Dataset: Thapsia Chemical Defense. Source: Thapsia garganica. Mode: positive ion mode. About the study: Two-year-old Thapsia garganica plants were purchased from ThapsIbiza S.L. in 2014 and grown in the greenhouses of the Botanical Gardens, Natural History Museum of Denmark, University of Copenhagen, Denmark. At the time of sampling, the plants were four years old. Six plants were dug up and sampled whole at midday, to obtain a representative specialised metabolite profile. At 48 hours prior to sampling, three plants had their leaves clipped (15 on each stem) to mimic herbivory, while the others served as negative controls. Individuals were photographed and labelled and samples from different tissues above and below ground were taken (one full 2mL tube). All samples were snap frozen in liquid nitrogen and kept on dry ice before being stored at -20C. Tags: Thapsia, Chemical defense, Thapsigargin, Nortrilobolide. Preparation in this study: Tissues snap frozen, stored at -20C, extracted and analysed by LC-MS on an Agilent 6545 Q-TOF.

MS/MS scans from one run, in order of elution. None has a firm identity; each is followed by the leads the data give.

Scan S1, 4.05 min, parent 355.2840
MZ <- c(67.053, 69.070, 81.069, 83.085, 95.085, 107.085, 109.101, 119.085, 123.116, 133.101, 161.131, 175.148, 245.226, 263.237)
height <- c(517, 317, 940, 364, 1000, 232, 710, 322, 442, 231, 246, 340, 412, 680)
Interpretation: Likely formula C21H38O4 ([M+H]+, ion C21H39O4+).
Peaks:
- 67.053: C5H7+
- 69.070: C5H9+
- 81.069: C6H9+
- 83.085: C6H11+
- 95.085: C7H11+
- 107.085: C8H11+
- 109.101: C8H13+
- 119.085: C9H11+
- 123.116: C9H15+
- 133.101: C10H13+
- 161.131: C12H17+
- 175.148: C13H19+
- 245.226: C18H29+
- 263.237: C18H31O+

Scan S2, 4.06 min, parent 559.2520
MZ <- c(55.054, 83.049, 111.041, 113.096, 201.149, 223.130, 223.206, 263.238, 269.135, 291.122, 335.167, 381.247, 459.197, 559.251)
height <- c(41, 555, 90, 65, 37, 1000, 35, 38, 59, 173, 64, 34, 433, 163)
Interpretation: Likely formula C28H40O10 ([M+Na]+, ion C28H40NaO10+).
Peaks:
- 55.054: C4H7+
- 83.049: C5H7O+
- 111.041: C4H8NaO2+
- 113.096: C7H13O+
- 223.130: C11H20NaO3+
- 269.135: C12H22NaO5+
- 291.122: C16H19O5+
- 335.167: C13H28NaO8+
- 559.251: C28H40NaO10+ precursor
Ranked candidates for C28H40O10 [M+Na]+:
- CC=C(C)C(=O)OC(c1cc(OC)c2c(c1)OCO2)C(C)OC(=O)C(C)(O)C(C)OC(=O)CCCCCC (in silico) 0.16
- not listed 0.84

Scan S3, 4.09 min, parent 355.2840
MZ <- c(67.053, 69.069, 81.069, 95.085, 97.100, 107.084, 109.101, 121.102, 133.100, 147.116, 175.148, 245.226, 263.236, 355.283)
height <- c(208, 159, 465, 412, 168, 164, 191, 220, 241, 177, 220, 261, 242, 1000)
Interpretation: Likely formula C21H38O4 ([M+H]+, ion C21H39O4+).
Peaks:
- 67.053: C5H7+
- 69.069: C5H9+
- 81.069: C6H9+
- 95.085: C7H11+
- 97.100: C7H13+
- 107.084: C8H11+
- 109.101: C8H13+
- 121.102: C9H13+
- 133.100: C10H13+
- 147.116: C11H15+
- 175.148: C13H19+
- 245.226: C18H29+
- 263.236: C18H31O+
- 355.283: C21H39O4+ precursor

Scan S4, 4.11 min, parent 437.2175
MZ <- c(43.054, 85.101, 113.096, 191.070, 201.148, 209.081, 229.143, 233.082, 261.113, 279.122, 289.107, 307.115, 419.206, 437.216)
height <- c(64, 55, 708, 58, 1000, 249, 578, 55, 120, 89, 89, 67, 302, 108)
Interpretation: Ion formula probably C23H33O8+.
Peaks:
- 43.054: C3H7+
- 85.101: C6H13+
- 113.096: C7H13O+
- 191.070: C11H11O3+
- 201.148: C11H21O3+
- 209.081: C11H13O4+
- 229.143: C12H21O4+
- 233.082: C13H13O4+
- 261.113: C15H17O4+
- 279.122: C15H19O5+
- 289.107: C16H17O5+
- 307.115: C16H19O6+
- 419.206: C23H31O7+
- 437.216: C23H33O8+ precursor

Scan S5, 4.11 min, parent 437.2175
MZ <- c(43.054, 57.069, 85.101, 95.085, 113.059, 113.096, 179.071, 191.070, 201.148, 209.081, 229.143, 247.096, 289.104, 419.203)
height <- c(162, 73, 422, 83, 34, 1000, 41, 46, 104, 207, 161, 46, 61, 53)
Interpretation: Tentative formulas, best first: C23H33O8+, score 0.82; C24H29N4O4+, score 0.09. The first would be C23H32O8 as [M+H]+. Assuming C23H33O8+: main product ions: 419.203 C23H31O7+, 247.096 C14H15O4+, 229.143 C12H21O4+, 209.081 C11H13O4+, 201.148 C11H21O3+, 191.070 C11H11O3+, 179.071 C10H11O3+, 113.096 C7H13O+, 95.085 C7H11+, 85.101 C6H13+, 57.069 C4H9+, 43.054 C3H7+. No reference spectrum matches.

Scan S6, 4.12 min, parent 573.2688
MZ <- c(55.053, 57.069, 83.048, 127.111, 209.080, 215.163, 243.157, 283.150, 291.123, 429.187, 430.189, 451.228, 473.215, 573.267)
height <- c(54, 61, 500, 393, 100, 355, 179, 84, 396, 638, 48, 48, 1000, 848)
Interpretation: [M+Na]+ of C29H42O10, probably Neohelmanthicin B, CC=C(C)C(=O)OC(c1cc(OC)c2c(c1)OCO2)C(C)OC(=O)C(C)(O)C(C)OC(=O)CCCCCCC. Likely class: Benzodioxoles.
Peaks:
- 55.053: C4H7+
- 57.069: C4H9+
- 83.048: C5H7O+ (piece *C(=O)C(C)=CC)
- 127.111: C8H15O+ (piece *C(=O)CCCCCCC)
- 209.080: C11H13O4+
- 215.163: C12H23O3+ (piece *C(C)(O)C(C)OC(=O)CCCCCCC)
- 283.150: C13H24NaO5+
- 291.123: C16H19O5+ (piece *C(C)C(OC(=O)C(C)=CC)c1cc(OC)c2c(c1)OCO2)
- 451.228: C22H36NaO8+
- 573.267: C29H42NaO10+ precursor
Ranked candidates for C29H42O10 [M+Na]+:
- Neohelmanthicin B, CC=C(C)C(=O)OC(c1cc(OC)c2c(c1)OCO2)C(C)OC(=O)C(C)(O)C(C)OC(=O)CCCCCCC 0.74
- not listed 0.26

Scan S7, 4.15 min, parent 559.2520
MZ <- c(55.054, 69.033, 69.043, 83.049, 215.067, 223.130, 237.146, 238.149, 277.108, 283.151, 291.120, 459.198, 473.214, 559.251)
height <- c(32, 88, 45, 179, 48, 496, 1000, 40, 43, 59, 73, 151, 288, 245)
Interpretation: Ion formula probably C28H40NaO10+.
Peaks:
- 69.033: C4H5O+
- 83.049: C5H7O+
- 215.067: C11H12NaO3+
- 223.130: C11H20NaO3+
- 237.146: C12H22NaO3+
- 277.108: C15H17O5+
- 283.151: C13H24NaO5+
- 559.251: C28H40NaO10+ precursor

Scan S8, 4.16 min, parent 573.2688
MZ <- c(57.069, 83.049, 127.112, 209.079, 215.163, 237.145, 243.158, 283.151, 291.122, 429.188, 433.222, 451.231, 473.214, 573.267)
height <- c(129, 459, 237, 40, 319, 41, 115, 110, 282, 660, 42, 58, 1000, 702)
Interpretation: [M+Na]+ of C29H42O10, probably Neohelmanthicin B, CC=C(C)C(=O)OC(c1cc(OC)c2c(c1)OCO2)C(C)OC(=O)C(C)(O)C(C)OC(=O)CCCCCCC. Likely class: Benzodioxoles.
Peaks:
- 57.069: C4H9+
- 83.049: C5H7O+ (piece *C(=O)C(C)=CC)
- 127.112: C8H15O+ (piece *C(=O)CCCCCCC)
- 209.079: C9H14NaO4+
- 215.163: C12H23O3+ (piece *C(C)(O)C(C)OC(=O)CCCCCCC)
- 237.145: C12H22NaO3+
- 243.158: C13H23O4+ (piece *C(=O)C(C)(O)C(C)OC(=O)CCCCCCC)
- 291.122: C16H19O5+ (piece *C(C)C(OC(=O)C(C)=CC)c1cc(OC)c2c(c1)OCO2)
- 573.267: C29H42NaO10+ precursor
Ranked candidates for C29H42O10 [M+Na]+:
- Neohelmanthicin B, CC=C(C)C(=O)OC(c1cc(OC)c2c(c1)OCO2)C(C)OC(=O)C(C)(O)C(C)OC(=O)CCCCCCC 0.74
- not listed 0.26
